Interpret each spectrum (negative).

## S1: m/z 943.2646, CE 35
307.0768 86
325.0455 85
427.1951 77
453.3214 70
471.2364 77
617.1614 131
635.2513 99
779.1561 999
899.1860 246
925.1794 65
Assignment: Ion formula probably C48H47O20-. A better scan would help confirm this. Observed at 58.5 min.

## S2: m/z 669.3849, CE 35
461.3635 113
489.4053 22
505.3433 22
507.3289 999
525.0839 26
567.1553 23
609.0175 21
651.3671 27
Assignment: Ion formula probably C35H57O12-. A better scan would help confirm this. Observed at 59.1 min.

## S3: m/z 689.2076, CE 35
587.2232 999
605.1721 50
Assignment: Ion formula probably C33H37O16-. A better scan would help confirm this. Much of the strong signal is not assigned to this ion. Observed at 58.7 min.

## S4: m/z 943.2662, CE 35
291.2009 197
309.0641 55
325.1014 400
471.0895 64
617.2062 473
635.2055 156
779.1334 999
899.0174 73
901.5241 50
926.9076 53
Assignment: Ion formula probably C48H47O20-. A better scan would help confirm this. Much of the strong signal is not assigned to this ion. Observed at 61.5 min.

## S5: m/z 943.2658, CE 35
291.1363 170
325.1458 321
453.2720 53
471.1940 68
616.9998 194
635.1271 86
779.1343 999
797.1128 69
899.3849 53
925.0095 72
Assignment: Ion formula probably C48H47O20-. A better scan would help confirm this. Much of the strong signal is not assigned to this ion. Observed at 60.8 min.

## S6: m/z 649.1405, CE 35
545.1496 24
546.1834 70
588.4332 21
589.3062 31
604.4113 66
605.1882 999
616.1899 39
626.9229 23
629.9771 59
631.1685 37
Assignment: Ion formula probably C29H29O17-. A better scan would help confirm this. Much of the strong signal is not assigned to this ion. Observed at 59.6 min.

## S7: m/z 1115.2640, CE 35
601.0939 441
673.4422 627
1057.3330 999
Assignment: Ion formula probably C54H51O26-. A better scan would help confirm this. Much of the strong signal is not assigned to this ion. Observed at 56.9 min.

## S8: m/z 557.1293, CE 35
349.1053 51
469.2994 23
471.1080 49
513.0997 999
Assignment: Ranked ion formulas (unconfirmed): C20H30O16P- (score 0.14, explains 83%). Observed at 56.0 min.

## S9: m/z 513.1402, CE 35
163.0283 426
325.1953 25
349.1080 999 C21H17O5-
367.0654 208
409.2115 24
469.1556 357
491.2435 22
Assignment: Composition C26H25O11-; not identified further. A better scan would help confirm this. Observed at 58.9 min.

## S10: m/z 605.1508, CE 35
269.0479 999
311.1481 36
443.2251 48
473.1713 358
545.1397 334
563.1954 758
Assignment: Composition C28H29O15-; not identified further. A better scan would help confirm this. Much of the strong signal is not assigned to this ion. Observed at 61.3 min.

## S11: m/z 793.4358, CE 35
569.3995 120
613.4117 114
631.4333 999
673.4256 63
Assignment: Composition C42H65O14-; not identified further. A better scan would help confirm this. Observed at 61.8 min.

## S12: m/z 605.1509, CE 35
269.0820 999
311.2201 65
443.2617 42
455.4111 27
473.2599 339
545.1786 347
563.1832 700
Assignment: Composition C28H29O15-; not identified further. A better scan would help confirm this. Much of the strong signal is not assigned to this ion. Observed at 59.9 min.

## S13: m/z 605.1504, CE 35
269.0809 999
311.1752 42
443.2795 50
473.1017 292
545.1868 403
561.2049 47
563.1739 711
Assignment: Ion formula probably C28H29O15-. A better scan would help confirm this. Much of the strong signal is not assigned to this ion. Observed at 55.2 min.

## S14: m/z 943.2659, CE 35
327.1637 80
427.0699 120
471.1141 178 C20H23O13-
521.1427 66
617.2536 163 C39H37O7-
634.9525 164
779.1828 999 C38H35O18-
869.3569 78
899.3129 741
925.1227 112
Assignment: Ion formula probably C48H47O20-. Observed at 56.2 min.

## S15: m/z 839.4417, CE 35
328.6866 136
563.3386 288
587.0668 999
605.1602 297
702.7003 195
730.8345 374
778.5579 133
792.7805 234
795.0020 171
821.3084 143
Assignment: Ion formula probably C43H67O16-. A better scan would help confirm this. Much of the strong signal is not assigned to this ion. Observed at 61.8 min.

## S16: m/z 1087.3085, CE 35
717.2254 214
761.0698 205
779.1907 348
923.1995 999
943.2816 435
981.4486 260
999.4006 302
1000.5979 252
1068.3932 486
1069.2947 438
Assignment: Ion formula probably C54H55O24-. Observed at 60.0 min.

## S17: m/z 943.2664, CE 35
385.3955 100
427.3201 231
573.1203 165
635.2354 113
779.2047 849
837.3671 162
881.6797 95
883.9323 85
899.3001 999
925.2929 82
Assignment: Ion formula probably C48H47O20-. Observed at 55.2 min.

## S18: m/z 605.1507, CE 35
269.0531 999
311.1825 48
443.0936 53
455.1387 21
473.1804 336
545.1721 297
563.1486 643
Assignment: Composition C28H29O15-; not identified further. A better scan would help confirm this. Observed at 57.8 min.

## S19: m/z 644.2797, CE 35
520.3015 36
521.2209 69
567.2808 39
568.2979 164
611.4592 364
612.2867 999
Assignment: Ion formula probably C35H39N4O8-. What was isolated is the M+1 isotope of that ion. Observed at 60.7 min.

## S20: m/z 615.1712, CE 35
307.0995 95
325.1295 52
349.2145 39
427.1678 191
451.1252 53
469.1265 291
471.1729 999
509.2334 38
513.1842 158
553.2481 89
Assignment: Ranked ion formulas (unconfirmed): C22H37N2O14P2- (score 0.10, explains 90%). Observed at 59.1 min.

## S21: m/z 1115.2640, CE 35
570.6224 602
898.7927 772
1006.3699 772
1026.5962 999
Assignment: Ion formula probably C54H51O26-. A better scan would help confirm this. Much of the strong signal is not assigned to this ion. Observed at 57.0 min.

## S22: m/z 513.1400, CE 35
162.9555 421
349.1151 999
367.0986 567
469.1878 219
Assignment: Ranked ion formulas (unconfirmed): C18H31N2O11P2- (score 0.20, explains 81%). Observed at 59.8 min.

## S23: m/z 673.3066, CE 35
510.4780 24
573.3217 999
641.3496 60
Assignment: Ranked ion formulas (unconfirmed): C36H51O8P2- (score 0.44, explains 58%). Observed at 59.2 min.

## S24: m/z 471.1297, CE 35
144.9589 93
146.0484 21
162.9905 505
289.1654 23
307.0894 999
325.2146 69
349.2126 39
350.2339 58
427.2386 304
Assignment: Composition C24H23O10-; not identified further. A better scan would help confirm this. Much of the strong signal is not assigned to this ion. Observed at 57.3 min.

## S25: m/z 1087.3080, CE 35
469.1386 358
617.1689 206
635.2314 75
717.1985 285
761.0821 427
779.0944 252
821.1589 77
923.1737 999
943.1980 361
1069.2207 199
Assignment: Ion formula probably C54H55O24-. Observed at 60.3 min.

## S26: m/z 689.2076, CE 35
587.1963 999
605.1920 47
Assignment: Ion formula probably C33H37O16-. A better scan would help confirm this. Observed at 58.6 min.

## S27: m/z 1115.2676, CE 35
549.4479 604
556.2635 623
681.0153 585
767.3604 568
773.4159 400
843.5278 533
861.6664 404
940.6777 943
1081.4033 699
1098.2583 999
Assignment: Ion formula probably C54H51O26-. A better scan would help confirm this. Much of the strong signal is not assigned to this ion. Observed at 55.9 min.

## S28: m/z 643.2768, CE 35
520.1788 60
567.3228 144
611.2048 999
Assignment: Ion formula probably C35H39N4O8-. A better scan would help confirm this. Much of the strong signal is not assigned to this ion. Observed at 60.7 min.

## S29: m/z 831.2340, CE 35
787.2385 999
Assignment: Ion formula probably C39H43O20-. A better scan would help confirm this. Observed at 57.5 min.

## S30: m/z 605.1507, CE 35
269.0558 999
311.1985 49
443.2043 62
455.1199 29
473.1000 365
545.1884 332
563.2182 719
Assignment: Composition C28H29O15-; not identified further. A better scan would help confirm this. Much of the strong signal is not assigned to this ion. Observed at 60.9 min.

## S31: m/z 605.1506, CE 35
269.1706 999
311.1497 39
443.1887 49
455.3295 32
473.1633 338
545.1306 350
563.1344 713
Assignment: Composition C28H29O15-; not identified further. Much of the strong signal is not assigned to this ion. Observed at 59.2 min.

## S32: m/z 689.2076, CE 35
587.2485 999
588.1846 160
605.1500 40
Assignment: Ion formula probably C33H37O16-. A better scan would help confirm this. Much of the strong signal is not assigned to this ion. Observed at 58.7 min.

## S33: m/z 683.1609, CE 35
209.1379 34
271.1760 30
300.0741 46
314.1351 73
315.1006 284
329.0539 373
353.1750 999 C22H25O4-
477.2238 80
491.1843 36
545.1650 179
Assignment: Ion formula probably C33H31O16-. A better scan would help confirm this. Observed at 55.0 min.

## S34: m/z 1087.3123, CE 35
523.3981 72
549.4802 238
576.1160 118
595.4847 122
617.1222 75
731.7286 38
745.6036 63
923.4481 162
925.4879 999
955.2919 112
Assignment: Ion formula probably C54H55O24-. A better scan would help confirm this. Much of the strong signal is not assigned to this ion. Observed at 56.5 min.

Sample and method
Listed for the study as a whole: Petroselinum crispum, blank sample
MS platform: LTQ-FT (Thermo Fisher Scientific)
Sample metadata: treatment: greenhouse grown; tissue: shoot; organism: Petroselinum crispum
Data set: LC-MS analysis of parsley
